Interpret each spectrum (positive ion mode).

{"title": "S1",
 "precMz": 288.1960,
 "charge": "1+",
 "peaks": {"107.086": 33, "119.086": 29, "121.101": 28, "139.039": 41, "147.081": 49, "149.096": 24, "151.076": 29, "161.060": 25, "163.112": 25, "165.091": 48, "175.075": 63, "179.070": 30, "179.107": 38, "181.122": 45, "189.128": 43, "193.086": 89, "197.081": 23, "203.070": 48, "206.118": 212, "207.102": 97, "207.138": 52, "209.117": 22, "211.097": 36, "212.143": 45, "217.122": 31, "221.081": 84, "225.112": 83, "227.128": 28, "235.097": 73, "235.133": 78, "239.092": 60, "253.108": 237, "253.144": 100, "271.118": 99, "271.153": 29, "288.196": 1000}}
Best ion formula, uncertain: C18H26NO2+. tR 4.9 min.

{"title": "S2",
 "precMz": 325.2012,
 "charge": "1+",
 "peaks": {"83.086": [164, "C6H11+"], "99.081": [173, "C6H11O+"], "107.086": [314, "C8H11+"], "119.086": [199, "C9H11+"], "121.101": 186, "133.101": 181, "135.081": [216, "C9H11O+"], "145.101": 242, "147.081": [222, "C10H11O+"], "159.117": [288, "C12H15+"], "161.096": [185, "C11H13O+"], "163.076": [166, "C10H11O2+"], "163.112": [244, "C11H15O+"], "165.091": [387, "C10H13O2+"], "173.096": [186, "C12H13O+"], "175.148": [162, "C13H19+"], "187.112": 422, "191.107": [183, "C12H15O2+"], "193.086": [170, "C11H13O3+"], "203.143": [488, "C14H19O+"], "205.123": [1000, "C13H17O2+"], "215.107": 219, "219.101": 204, "221.154": [188, "C14H21O2+"], "231.138": [159, "C15H19O2+"], "233.118": 679, "243.138": [176, "C16H19O2+"], "247.133": [181, "C15H19O3+"], "249.149": [291, "C15H21O3+"], "251.128": [591, "C14H19O4+"], "261.149": [231, "C16H21O3+"], "267.160": [182, "C15H23O4+"], "289.144": 237, "307.118": 180, "307.154": 560, "308.154": 233}}
Likely formula C18H28O5 ([M+H]+, ion C18H29O5+). tR 5.6 min.

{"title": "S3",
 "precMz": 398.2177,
 "peaks": {"171.117": [113, "C13H15+"], "187.112": [106, "C13H15O+"], "203.107": [104, "C13H15O2+"], "213.128": [104, "C15H17O+"], "215.107": [144, "C14H15O2+"], "225.128": 116, "229.123": 169, "239.143": [109, "C17H19O+"], "243.102": 102, "243.138": 177, "257.117": 194, "257.154": [129, "C17H21O2+"], "271.133": [229, "C17H19O3+"], "271.169": [108, "C18H23O2+"], "273.149": [124, "C17H21O3+"], "275.128": 149, "285.112": [176, "C17H17O4+"], "285.149": [154, "C18H21O3+"], "289.144": [239, "C17H21O4+"], "299.128": [285, "C18H19O4+"], "299.164": [244, "C19H23O3+"], "303.123": [257, "C17H19O5+"], "303.159": [145, "C18H23O4+"], "317.138": [495, "C18H21O5+"], "317.175": [259, "C19H25O4+"], "321.133": [168, "C17H21O6+"], "327.159": [177, "C20H23O4+"], "331.118": 131, "335.149": [506, "C18H23O6+"], "345.133": 397, "345.170": [391, "C20H25O5+"], "349.129": 195, "363.144": 1000, "363.182": [416, "C20H27O6+"], "381.154": 601, "381.193": 188}}
Likely formula C20H28O7 ([M+NH4]+, ion C20H32NO7+). tR 5.6 min.

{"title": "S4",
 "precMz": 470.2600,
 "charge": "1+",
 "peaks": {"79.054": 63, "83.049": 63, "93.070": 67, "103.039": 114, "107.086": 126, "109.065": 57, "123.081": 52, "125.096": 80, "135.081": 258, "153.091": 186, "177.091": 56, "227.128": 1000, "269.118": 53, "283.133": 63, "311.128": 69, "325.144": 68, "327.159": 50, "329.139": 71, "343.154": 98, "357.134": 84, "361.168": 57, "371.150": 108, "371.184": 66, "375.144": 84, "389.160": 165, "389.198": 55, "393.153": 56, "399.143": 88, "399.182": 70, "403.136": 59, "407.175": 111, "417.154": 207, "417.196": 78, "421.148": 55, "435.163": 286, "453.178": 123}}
By mass alone: 153.091 C9H13O2+, 135.081 C9H11O+, 125.096 C8H13O+, 123.081 C8H11O+, 109.065 C7H9O+, 107.086 C8H11+, 103.039 C4H7O3+, 93.070 C7H9+, 83.049 C5H7O+, 79.054 C6H7+. tR 5.2 min.

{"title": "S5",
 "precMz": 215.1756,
 "peaks": {"85.065": 38, "88.112": [79, "C5H14N+"], "95.086": 27, "97.065": 38, "100.076": [59, "C5H10NO+"], "111.044": [42, "C6H7O2+"], "111.080": [44, "C7H11O+"], "113.096": 32, "128.071": [80, "C6H10NO2+"], "137.096": 20, "139.075": 37, "155.107": [151, "C9H15O2+"], "157.086": 28, "170.154": [703, "C10H20NO+"], "198.149": [1000, "C11H20NO2+"], "215.175": [35, "C11H23N2O2+ precursor"]}}
[M+H]+ of C11H22N2O2; best candidate, uncertain: N'-pentylhexanediamide, CCCCCNC(=O)CCCCC(N)=O. Class: Fatty Acyls. tR 4.7 min.
Candidates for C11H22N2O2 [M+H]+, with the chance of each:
- 0.53 N'-pentylhexanediamide, CCCCCNC(=O)CCCCC(N)=O
- 0.09 N'-(3-methylbutyl)hexanediamide, CC(C)CCNC(=O)CCCCC(N)=O
- 0.38 none of these

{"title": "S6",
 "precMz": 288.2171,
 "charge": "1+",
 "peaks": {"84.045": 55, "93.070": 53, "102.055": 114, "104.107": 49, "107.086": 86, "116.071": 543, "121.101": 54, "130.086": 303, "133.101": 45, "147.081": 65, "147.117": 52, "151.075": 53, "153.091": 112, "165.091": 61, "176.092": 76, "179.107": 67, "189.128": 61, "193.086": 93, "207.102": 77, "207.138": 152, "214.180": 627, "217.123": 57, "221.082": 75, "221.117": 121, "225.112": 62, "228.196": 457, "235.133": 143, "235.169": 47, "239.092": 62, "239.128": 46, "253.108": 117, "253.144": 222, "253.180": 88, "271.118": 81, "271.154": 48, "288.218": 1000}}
Precursor loses H2O + NH3 to 253.180, C2H4O2 to 228.196. By mass alone: 130.086 C6H12NO2+, 116.071 C5H10NO2+, 104.107 C5H14NO+, 102.055 C4H8NO2+, 84.045 C4H6NO+. Tentative formulas, best first: C15H30NO4+, score 0.25. tR 5.6 min.

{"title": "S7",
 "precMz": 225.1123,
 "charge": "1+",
 "peaks": {"91.054": [129, "C7H7+"], "93.070": [141, "C7H9+"], "95.049": [110, "C6H7O+"], "95.086": [109, "C7H11+"], "97.065": [105, "C6H9O+"], "99.044": [264, "C5H7O2+"], "105.070": [254, "C8H9+"], "107.086": [163, "C8H11+"], "109.065": [168, "C7H9O+"], "119.086": [444, "C9H11+"], "121.065": [95, "C8H9O+"], "121.101": 101, "123.044": [145, "C7H7O2+"], "123.080": [318, "C8H11O+"], "133.101": 353, "137.060": [122, "C8H9O2+"], "137.096": [200, "C9H13O+"], "139.075": [301, "C8H11O2+"], "143.086": [82, "C11H11+"], "147.081": [489, "C10H11O+"], "147.117": [209, "C11H15+"], "149.096": [103, "C10H13O+"], "151.076": [207, "C9H11O2+"], "151.112": [254, "C10H15O+"], "161.096": [392, "C11H13O+"], "163.112": [113, "C11H15O+"], "165.091": [678, "C10H13O2+"], "167.107": [104, "C10H15O2+"], "169.050": [87, "C8H9O4+"], "179.107": [443, "C11H15O2+"], "181.086": [224, "C10H13O3+"], "183.138": 96, "189.091": [230, "C12H13O2+"], "207.102": [674, "C12H15O3+"], "207.137": 203, "225.112": [1000, "C12H17O4+ precursor"]}}
The ion is C12H17O4+. A better scan would help confirm this. tR 5.2 min.

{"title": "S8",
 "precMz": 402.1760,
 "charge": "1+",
 "peaks": {"104.107": 149, "203.106": [147, "C13H15O2+"], "215.107": [214, "C14H15O2+"], "217.122": [155, "C14H17O2+"], "219.102": [160, "C13H15O3+"], "229.123": [181, "C15H17O2+"], "233.117": [166, "C14H17O3+"], "243.102": [211, "C15H15O3+"], "247.097": 178, "257.118": [194, "C16H17O3+"], "259.134": [159, "C16H19O3+"], "261.113": [290, "C15H17O4+"], "271.098": [154, "C16H15O4+"], "275.129": [304, "C16H19O4+"], "279.124": [193, "C15H19O5+"], "285.113": [180, "C17H17O4+"], "289.108": [285, "C16H17O5+"], "293.103": [148, "C15H17O6+"], "293.139": [228, "C16H21O5+"], "303.124": [523, "C17H19O5+"], "303.160": 199, "307.119": [386, "C16H19O6+"], "321.135": [697, "C17H21O6+"], "325.130": 238, "331.119": [307, "C18H19O6+"], "331.156": 208, "335.114": [213, "C17H19O7+"], "339.108": [156, "C16H19O8+"], "339.145": 465, "349.129": [760, "C18H21O7+"], "349.166": 286, "353.125": 216, "367.102": 164, "367.140": 1000, "367.177": 224, "385.150": [360, "C18H25O9+"]}}
Likely formula C18H24O9 ([M+NH4]+, ion C18H28NO9+). tR 4.6 min.

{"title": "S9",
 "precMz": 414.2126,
 "peaks": {"173.096": [158, "C12H13O+"], "227.108": [172, "C15H15O2+"], "229.122": 189, "241.123": 179, "245.117": 180, "255.102": 169, "259.097": 156, "259.133": 162, "269.118": [171, "C17H17O3+"], "271.133": [158, "C17H19O3+"], "273.112": 275, "287.128": [304, "C17H19O4+"], "291.123": 195, "297.148": [148, "C19H21O3+"], "301.107": [238, "C17H17O5+"], "301.144": [183, "C18H21O4+"], "305.138": [231, "C17H21O5+"], "315.122": [376, "C18H19O5+"], "315.159": [321, "C19H23O4+"], "319.117": [290, "C17H19O6+"], "319.154": [179, "C18H23O5+"], "333.133": [659, "C18H21O6+"], "333.170": [315, "C19H25O5+"], "337.128": [227, "C17H21O7+"], "343.117": 242, "343.154": [278, "C20H23O5+"], "347.112": 183, "351.144": [512, "C18H23O7+"], "361.128": 583, "361.165": [470, "C20H25O6+"], "365.123": 203, "379.139": 1000, "379.177": 460, "397.149": 481, "397.188": 154, "414.218": 354}}
Likely formula C20H28O8 ([M+NH4]+, ion C20H32NO8+). tR 4.9 min.

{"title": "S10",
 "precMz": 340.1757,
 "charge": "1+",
 "peaks": {"80.050": 170, "95.049": [240, "C6H7O+"], "95.086": [306, "C7H11+"], "105.070": [145, "C8H9+"], "115.076": [154, "C6H11O2+"], "119.086": [216, "C9H11+"], "133.101": 223, "147.080": [137, "C10H11O+"], "147.117": [136, "C11H15+"], "157.101": [135, "C12H13+"], "161.096": [199, "C11H13O+"], "175.112": [406, "C12H15O+"], "202.123": [206, "C13H16NO+"], "203.107": [402, "C13H15O2+"], "207.138": [184, "C13H19O2+"], "217.123": [200, "C14H17O2+"], "231.138": [172, "C15H19O2+"], "234.112": [134, "C13H16NO3+"], "234.149": [149, "C14H20NO2+"], "245.117": [153, "C15H17O3+"], "259.132": 324, "262.107": [155, "C14H16NO4+"], "262.143": 192, "277.106": 149, "277.142": 317, "287.126": 325, "294.170": [646, "C16H24NO4+"], "305.101": 266, "305.137": 687, "305.174": 158, "308.112": 148, "308.148": 151, "322.128": 225, "323.111": 292, "323.148": 814, "340.175": [1000, "C17H26NO6+ precursor"]}}
The ion is C17H26NO6+. tR 5.0 min.

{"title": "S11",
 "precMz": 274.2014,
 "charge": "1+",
 "peaks": {"84.045": [60, "C4H6NO+"], "85.029": [80, "C4H5O2+"], "99.044": 23, "101.060": 25, "102.055": [278, "C4H8NO2+"], "107.086": 25, "109.065": 24, "111.044": 32, "111.081": [44, "C7H11O+"], "113.060": [63, "C6H9O2+"], "116.071": [571, "C5H10NO2+"], "119.086": [74, "C9H11+"], "121.101": 29, "133.101": 76, "147.081": [103, "C10H11O+"], "151.112": 27, "161.096": [104, "C11H13O+"], "162.076": [104, "C6H12NO4+"], "165.091": 28, "167.107": 28, "175.112": [39, "C12H15O+"], "179.107": [118, "C11H15O2+"], "189.091": 89, "193.086": 25, "193.123": [185, "C12H17O2+"], "197.117": [38, "C11H17O3+"], "203.107": 37, "207.102": 47, "211.133": [68, "C12H19O3+"], "214.180": [883, "C12H24NO2+"], "221.117": 217, "238.180": [66, "C14H24NO2+"], "239.092": 39, "239.128": 176, "257.138": 88, "274.201": [1000, "C14H28NO4+ precursor"]}}
[M+H]+ of C14H27NO4; a weak lead is CCCCCC(CC)NC(C(=O)O)C(C)OC(C)=O or something close to it. tR 4.9 min.
Candidates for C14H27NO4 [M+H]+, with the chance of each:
- 0.14 CCCCCC(CC)NC(C(=O)O)C(C)OC(C)=O
- 0.04 3-[2-carboxyethyl(octyl)amino]propanoic acid, CCCCCCCCN(CCC(=O)O)CCC(=O)O
- 0.82 none of these

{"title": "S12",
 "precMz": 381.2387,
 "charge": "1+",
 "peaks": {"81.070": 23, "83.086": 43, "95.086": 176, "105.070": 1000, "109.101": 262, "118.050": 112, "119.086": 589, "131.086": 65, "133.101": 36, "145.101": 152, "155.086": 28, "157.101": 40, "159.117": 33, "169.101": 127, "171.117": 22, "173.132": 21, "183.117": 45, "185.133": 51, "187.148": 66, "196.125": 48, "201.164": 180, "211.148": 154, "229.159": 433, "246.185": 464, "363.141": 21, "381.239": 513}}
Tentative formulas, best first: C20H33N2O5+, score 0.76. Assuming C20H33N2O5+: main product ions: 246.185 C16H24NO+, 229.159 C16H21O+, 201.164 C15H21+, 187.148 C14H19+, 185.133 C14H17+, 183.117 C14H15+, 169.101 C13H13+, 131.086 C10H11+, 119.086 C9H11+, 118.050 C4H8NO3+, 109.101 C8H13+, 105.070 C8H9+, 95.086 C7H11+, 83.086 C6H11+. tR 5.2 min.

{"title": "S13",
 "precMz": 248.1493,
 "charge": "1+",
 "peaks": {"83.086": [362, "C6H11+"], "97.065": [462, "C6H9O+"], "107.086": [70, "C8H11+"], "109.065": [297, "C7H9O+"], "111.080": 38, "113.096": 21, "125.096": [118, "C8H13O+"], "135.080": 22, "139.075": 23, "141.055": 1000, "153.055": 25, "153.091": [172, "C9H13O2+"], "155.070": 35, "163.075": [67, "C10H11O2+"], "171.102": [75, "C9H15O3+"], "181.086": [90, "C10H13O3+"], "188.070": 21, "199.097": [961, "C10H15O4+"], "213.112": 23}}
Likely formula C11H18O5 ([M+NH4]+, ion C11H22NO5+). tR 4.7 min.

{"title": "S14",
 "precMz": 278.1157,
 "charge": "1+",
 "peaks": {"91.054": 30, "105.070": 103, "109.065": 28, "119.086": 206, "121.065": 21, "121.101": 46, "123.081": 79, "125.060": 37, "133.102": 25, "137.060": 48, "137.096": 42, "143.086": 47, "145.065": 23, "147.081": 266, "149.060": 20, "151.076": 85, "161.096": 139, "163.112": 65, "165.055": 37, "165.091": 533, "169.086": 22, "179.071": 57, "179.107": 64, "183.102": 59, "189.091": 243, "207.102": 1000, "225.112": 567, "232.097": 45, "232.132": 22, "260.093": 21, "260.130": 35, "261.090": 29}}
By mass alone: 165.091 C10H13O2+, 163.112 C11H15O+, 151.076 C9H11O2+, 123.081 C8H11O+, 119.086 C9H11+, 105.070 C8H9+. Tentative formulas, best first: C11H21NO5P+, score 0.33. tR 5.2 min.

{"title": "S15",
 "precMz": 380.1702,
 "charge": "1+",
 "peaks": {"119.086": [105, "C9H11+"], "145.101": 94, "157.102": [97, "C12H13+"], "171.117": [115, "C13H15+"], "173.096": [97, "C12H13O+"], "213.128": [123, "C15H17O+"], "215.107": [104, "C14H15O2+"], "217.122": [107, "C14H17O2+"], "227.107": [117, "C15H15O2+"], "229.123": [97, "C15H17O2+"], "241.122": [167, "C16H17O2+"], "245.118": [97, "C15H17O3+"], "255.138": [219, "C17H19O2+"], "257.154": [129, "C17H21O2+"], "259.133": [149, "C16H19O3+"], "269.117": [113, "C17H17O3+"], "273.113": [146, "C16H17O4+"], "273.149": [178, "C17H21O3+"], "283.133": [253, "C18H19O3+"], "285.149": [97, "C18H21O3+"], "287.128": [188, "C17H19O4+"], "301.108": [184, "C17H17O5+"], "301.144": [561, "C18H21O4+"], "305.139": [139, "C17H21O5+"], "311.128": 130, "319.118": [182, "C17H19O6+"], "319.155": [417, "C18H23O5+"], "329.102": 105, "329.139": 526, "329.175": 174, "347.112": 314, "347.149": 1000, "347.186": 172, "364.181": 118, "365.122": 301, "365.160": 845}}
Best ion formula, uncertain: C19H26NO7+. Another ion of the same compound would help confirm this. tR 5.1 min.

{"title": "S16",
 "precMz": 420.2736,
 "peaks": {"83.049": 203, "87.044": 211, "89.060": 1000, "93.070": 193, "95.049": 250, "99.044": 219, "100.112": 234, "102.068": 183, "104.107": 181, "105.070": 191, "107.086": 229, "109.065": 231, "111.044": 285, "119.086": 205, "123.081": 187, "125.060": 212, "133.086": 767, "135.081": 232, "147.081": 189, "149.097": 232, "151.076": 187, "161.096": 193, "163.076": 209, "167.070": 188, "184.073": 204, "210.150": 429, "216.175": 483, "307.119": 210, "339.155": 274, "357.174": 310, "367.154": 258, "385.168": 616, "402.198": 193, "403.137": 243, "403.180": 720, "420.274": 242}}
By mass alone: 151.076 C9H11O2+, 149.097 C10H13O+, 135.081 C9H11O+, 125.060 C7H9O2+, 123.081 C8H11O+, 119.086 C9H11+, 111.044 C6H7O2+, 109.065 C7H9O+, 107.086 C8H11+, 105.070 C8H9+, 104.107 C5H14NO+, 100.112 C6H14N+, 99.044 C5H7O2+, 95.049 C6H7O+, 93.070 C7H9+, 89.060 C4H9O2+, 87.044 C4H7O2+, 83.049 C5H7O+. tR 5.7 min.

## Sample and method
Source given for the study: Ocean Environmental Samples
Mass spectrometer: Q Exactive
Study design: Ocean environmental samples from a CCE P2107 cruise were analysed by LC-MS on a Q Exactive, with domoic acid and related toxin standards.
Method: Q Exactive
Setting: ocean, CCE P2107 cruise
Dataset: 220420 CCEP2107JA EnvMetabOrbi
Keywords: Ocean
